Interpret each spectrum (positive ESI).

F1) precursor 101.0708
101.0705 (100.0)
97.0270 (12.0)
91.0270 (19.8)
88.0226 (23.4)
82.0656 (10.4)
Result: Tentative composition C4H9N2O+. This scan alone may not settle the call. RT = 552 s

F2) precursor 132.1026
132.1021 (100.0) "precursor"
118.0266 (3.6)
112.0330 (10.3)
109.0160 (3.1)
87.1019 (4.7)
86.0960 (76.5) "C5H12N+ (CH2O2 lost)"
Result: Ion C6H14NO2+, likely [M+H]+ of C6H13NO2; structure open. This scan alone may not settle the call. RT = 565 s.
Ranked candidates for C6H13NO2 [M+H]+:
- Leucine, CC(C)CC(N)C(=O)O: 41%
- Isoleucine, CCC(C)C(N)C(=O)O: 8%
- something else: 51%

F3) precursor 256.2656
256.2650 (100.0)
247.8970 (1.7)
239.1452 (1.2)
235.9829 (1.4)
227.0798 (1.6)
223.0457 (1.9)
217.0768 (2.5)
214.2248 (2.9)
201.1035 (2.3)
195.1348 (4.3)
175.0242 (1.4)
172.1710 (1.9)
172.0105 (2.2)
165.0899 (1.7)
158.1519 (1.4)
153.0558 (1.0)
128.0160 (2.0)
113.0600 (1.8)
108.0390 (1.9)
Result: Tentative composition C16H34NO+. This scan alone may not settle the call. RT = 565 s

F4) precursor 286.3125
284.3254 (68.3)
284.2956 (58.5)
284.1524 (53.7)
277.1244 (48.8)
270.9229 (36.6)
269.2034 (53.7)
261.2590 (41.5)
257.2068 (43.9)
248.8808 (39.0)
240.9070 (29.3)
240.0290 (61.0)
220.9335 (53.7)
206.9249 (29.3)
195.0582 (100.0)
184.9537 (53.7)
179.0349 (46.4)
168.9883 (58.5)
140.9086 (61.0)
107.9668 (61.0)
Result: Tentative composition C18H40NO+. This scan alone may not settle the call. RT = 566 s

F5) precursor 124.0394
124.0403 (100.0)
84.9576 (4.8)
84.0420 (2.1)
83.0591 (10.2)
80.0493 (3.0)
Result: Ion formula C6H6NO2+; adduct and structure open. This scan alone may not settle the call. RT = 578 s

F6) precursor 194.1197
194.1181 (100.0) "precursor"
177.0237 (11.2)
135.0426 (38.2) "C8H7O2+ (C3H9N lost)"
135.0025 (10.8)
131.0020 (18.5)
124.0870 (7.7)
95.0853 (7.0) "C7H11+ (C4H5NO2 lost)"
89.0581 (9.3)
Result: Tentative composition C11H16NO2+. This scan alone may not settle the call. RT = 580 s

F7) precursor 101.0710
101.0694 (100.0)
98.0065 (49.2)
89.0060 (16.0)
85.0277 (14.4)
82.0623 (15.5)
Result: Tentative composition C4H9N2O+. This scan alone may not settle the call. RT = 584 s

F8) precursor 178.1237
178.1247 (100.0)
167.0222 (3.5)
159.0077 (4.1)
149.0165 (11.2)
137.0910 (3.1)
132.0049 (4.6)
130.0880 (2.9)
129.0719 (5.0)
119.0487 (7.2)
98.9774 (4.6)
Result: Tentative composition C11H16NO+. This scan alone may not settle the call. RT = 586 s

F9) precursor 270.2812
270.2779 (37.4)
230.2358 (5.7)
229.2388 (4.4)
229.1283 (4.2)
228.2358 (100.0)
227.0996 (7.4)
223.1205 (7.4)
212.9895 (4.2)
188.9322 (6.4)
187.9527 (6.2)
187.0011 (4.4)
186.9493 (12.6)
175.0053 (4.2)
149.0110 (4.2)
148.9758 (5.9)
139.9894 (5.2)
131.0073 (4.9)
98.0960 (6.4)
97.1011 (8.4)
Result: Ion formula C17H36NO+; adduct and structure open. This scan alone may not settle the call. Some main peaks are unassigned, so the spectrum may be mixed. RT = 587 s

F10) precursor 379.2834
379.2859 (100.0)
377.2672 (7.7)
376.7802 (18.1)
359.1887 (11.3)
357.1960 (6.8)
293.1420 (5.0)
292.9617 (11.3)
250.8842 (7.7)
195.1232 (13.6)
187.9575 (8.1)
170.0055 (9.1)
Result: Tentative composition C21H40NaO4+. This scan alone may not settle the call. RT = 594 s

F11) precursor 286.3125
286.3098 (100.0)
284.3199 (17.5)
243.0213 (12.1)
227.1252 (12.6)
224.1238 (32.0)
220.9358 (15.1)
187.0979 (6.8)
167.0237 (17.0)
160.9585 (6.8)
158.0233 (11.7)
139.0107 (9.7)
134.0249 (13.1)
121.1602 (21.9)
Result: Tentative composition C18H40NO+. This scan alone may not settle the call. Some main peaks are unassigned, so the spectrum may be mixed. RT = 597 s

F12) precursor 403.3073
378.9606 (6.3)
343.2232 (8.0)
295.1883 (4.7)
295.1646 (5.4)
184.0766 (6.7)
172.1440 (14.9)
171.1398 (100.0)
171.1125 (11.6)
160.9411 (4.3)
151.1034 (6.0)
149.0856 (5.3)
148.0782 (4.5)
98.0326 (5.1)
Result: Tentative composition C22H43O6+. This scan alone may not settle the call. Some main peaks are unassigned, so the spectrum may be mixed. RT = 599 s

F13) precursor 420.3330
403.3067 (14.4) "C22H43O6+ (NH3 lost)"
387.2996 (5.4)
359.7997 (4.3)
356.2080 (4.3)
354.9070 (4.1)
337.2049 (5.4)
302.8920 (5.2)
172.1435 (13.9)
171.1387 (100.0) "C10H19O2+"
Result: [M+NH4]+ of C22H42O6; probably Triethylene glycol bis(2-ethylhexanoate), CCCCC(CC)C(=O)OCCOCCOCCOC(=O)C(CC)CCCC or a near isomer. This scan alone may not settle the call. RT = 602 s.
Ranked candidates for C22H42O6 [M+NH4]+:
- Triethylene glycol bis(2-ethylhexanoate), CCCCC(CC)C(=O)OCCOCCOCCOC(=O)C(CC)CCCC: 33%
- something else: 67%

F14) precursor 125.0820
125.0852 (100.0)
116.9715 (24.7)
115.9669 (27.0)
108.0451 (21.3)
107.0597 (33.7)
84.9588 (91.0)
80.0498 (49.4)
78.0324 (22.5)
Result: Ion C5H9N4+, likely [M+H]+ of C5H8N4; structure open. RT = 606 s

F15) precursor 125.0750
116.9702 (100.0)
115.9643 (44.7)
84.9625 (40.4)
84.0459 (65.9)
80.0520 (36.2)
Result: Reads as inorganic or metal-containing ion. This scan alone may not settle the call. RT = 612 s

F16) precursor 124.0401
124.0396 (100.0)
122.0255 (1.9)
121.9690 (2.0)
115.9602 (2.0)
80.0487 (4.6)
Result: Ion formula C6H6NO2+; adduct and structure open. This scan alone may not settle the call. RT = 612 s

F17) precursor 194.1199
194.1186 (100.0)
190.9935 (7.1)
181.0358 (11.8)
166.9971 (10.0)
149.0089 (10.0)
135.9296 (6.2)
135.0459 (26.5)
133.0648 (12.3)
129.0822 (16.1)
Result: Ion formula C11H16NO2+; adduct and structure open. This scan alone may not settle the call. RT = 615 s

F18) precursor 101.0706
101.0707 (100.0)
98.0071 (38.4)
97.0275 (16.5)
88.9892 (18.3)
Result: Tentative composition C4H9N2O+. This scan alone may not settle the call. RT = 617 s

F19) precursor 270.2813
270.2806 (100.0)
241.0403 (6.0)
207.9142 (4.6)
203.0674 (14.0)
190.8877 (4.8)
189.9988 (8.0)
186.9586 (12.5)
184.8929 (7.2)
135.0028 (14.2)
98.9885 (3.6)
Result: Tentative composition C17H36NO+. This scan alone may not settle the call. RT = 618 s

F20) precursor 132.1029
132.1029 (100.0) "precursor"
111.0190 (4.2)
86.0964 (89.1) "C5H12N+ (CH2O2 lost)"
Result: Tentatively Leucine, CC(C)CC(N)C(=O)O or a related isomer (C6H13NO2, [M+H]+). Likely class: Carboxylic acids and derivatives. This scan alone may not settle the call. RT = 619 s.
Ranked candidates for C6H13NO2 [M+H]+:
- Leucine, CC(C)CC(N)C(=O)O: 67%
- Isoleucine, CCC(C)C(N)C(=O)O: 4%
- something else: 29%

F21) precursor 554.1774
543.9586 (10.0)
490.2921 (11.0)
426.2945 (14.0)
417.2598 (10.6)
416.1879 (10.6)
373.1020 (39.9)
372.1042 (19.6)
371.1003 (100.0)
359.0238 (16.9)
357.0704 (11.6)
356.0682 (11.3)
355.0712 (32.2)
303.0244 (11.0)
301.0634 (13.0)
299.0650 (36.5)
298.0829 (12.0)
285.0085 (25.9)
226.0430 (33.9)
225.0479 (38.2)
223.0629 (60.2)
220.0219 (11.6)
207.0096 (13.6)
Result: Reads as siloxane background ion. This scan alone may not settle the call. RT = 631 s

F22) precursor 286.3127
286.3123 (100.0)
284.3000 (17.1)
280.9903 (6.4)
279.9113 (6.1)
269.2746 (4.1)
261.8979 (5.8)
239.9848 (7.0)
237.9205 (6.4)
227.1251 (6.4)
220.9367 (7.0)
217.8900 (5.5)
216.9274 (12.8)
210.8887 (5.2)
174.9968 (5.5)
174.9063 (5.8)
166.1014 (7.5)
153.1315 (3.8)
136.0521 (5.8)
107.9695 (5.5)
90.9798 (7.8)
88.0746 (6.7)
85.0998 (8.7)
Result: Tentative composition C18H40NO+. This scan alone may not settle the call. RT = 638 s

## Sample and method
Mass spectrometer: maXis
Sample metadata: run type: blank; method: reverse phase C18, ESI positive, maXis Impact HD
Study: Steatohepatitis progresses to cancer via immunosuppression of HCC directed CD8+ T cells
